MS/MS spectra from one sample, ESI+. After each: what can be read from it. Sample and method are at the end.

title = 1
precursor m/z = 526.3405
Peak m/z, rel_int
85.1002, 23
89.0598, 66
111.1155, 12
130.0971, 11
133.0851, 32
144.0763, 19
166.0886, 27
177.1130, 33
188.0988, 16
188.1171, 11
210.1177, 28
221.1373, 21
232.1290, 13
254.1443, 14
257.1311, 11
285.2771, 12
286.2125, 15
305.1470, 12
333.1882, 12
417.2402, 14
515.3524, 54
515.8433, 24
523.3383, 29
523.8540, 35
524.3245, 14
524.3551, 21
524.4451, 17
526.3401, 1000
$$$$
Fragments with one fitting formula: 144.0763 C5H10N3O2+, 130.0971 C5H12N3O+, 89.0598 C4H9O2+. Often a marker: 89.0598 (polyethylene glycol unit); isomers are possible. Retention 6.9 min.

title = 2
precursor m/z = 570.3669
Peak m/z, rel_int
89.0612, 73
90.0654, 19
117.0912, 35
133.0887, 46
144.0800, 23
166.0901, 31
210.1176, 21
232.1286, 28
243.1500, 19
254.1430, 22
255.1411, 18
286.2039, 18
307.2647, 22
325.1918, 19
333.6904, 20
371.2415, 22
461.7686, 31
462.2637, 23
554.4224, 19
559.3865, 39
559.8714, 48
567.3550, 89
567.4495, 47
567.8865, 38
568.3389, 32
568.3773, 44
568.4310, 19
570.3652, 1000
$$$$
Fragments with one fitting formula: 144.0800 C10H10N+, 117.0912 C6H13O2+. Retention 6.9 min.

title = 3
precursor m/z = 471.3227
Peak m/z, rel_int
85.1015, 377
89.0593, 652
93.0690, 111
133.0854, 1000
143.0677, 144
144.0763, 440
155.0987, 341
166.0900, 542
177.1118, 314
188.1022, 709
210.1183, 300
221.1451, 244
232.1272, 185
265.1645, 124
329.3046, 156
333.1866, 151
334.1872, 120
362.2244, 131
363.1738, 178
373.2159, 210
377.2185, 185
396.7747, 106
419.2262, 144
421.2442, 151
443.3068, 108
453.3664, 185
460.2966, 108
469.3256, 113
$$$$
Fragments with one fitting formula: 144.0763 C5H10N3O2+, 89.0593 C4H9O2+, 85.1015 C6H13+. Often a marker: 89.0593 (polyethylene glycol unit); isomers are possible. Retention 7.0 min.

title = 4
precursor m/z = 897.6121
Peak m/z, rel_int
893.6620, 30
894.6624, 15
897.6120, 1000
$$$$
Ion formula probably C44H90NaO16+. Another ion of the same compound would help confirm this. Retention 7.0 min.

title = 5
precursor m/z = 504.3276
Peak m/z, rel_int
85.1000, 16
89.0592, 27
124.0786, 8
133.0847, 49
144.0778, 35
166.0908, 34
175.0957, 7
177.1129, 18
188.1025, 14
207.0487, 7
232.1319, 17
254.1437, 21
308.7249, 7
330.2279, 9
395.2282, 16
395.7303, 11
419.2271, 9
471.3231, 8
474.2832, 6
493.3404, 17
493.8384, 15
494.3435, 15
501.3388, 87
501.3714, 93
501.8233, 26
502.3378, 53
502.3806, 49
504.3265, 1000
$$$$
Fragments with one fitting formula: 89.0592 C4H9O2+. Often a marker: 89.0592 (polyethylene glycol unit); isomers are possible. Retention 6.9 min.

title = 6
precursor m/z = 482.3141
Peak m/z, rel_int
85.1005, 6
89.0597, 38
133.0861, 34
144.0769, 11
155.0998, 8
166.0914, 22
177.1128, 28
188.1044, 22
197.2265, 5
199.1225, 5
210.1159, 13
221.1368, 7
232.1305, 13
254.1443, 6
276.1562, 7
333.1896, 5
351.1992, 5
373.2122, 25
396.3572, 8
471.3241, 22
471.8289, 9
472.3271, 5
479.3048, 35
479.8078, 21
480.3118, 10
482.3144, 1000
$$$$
Fragments with one fitting formula: 144.0769 C5H10N3O2+, 133.0861 C6H13O3+, 89.0597 C4H9O2+, 85.1005 C6H13+. Often a marker: 133.0861 (polyethylene glycol unit), 89.0597 (polyethylene glycol unit); isomers are possible. Retention 6.9 min.

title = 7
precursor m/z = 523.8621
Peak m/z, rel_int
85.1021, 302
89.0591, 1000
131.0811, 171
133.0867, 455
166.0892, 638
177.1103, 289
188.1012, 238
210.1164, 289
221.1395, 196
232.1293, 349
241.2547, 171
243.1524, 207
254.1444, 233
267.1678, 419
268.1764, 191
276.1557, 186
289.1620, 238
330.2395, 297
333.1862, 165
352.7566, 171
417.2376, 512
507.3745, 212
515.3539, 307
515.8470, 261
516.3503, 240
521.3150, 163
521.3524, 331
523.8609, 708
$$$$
Fragments with one fitting formula: 131.0811 C5H11N2O2+, 89.0591 C4H9O2+. Often a marker: 89.0591 (polyethylene glycol unit); isomers are possible. Retention 6.9 min.

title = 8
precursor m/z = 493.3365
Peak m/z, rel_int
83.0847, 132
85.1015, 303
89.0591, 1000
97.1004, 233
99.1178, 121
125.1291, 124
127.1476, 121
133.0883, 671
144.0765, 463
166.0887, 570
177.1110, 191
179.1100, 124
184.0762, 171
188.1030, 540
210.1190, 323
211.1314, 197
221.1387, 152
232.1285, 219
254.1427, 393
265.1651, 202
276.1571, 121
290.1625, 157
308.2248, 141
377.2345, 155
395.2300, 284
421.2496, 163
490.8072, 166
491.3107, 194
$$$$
Ion formula probably C25H49O9+. This scan alone may not settle the call. Retention 6.9 min.
